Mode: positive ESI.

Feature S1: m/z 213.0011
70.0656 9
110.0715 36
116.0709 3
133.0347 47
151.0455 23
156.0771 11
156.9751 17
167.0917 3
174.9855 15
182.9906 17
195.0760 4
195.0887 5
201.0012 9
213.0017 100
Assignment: Mass differences fit CH2O to 182.9906, HPO3 to 133.0347. No confident formula. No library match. It comes off at 0.3 min.

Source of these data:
Organism: Homo sapiens
Mass spectrometer: Q Exactive
Study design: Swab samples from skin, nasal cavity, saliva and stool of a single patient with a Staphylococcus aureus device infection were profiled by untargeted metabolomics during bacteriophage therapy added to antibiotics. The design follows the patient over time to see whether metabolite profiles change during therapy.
Extract: ethanol-water (1:1)
Treatment: bacteriophage therapy with antibiotics
Time: day 3
Clinical group: Staphylococcus aureus device infection
Material: skin swab
Method: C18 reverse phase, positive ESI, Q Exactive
Data set: Bacteriophage
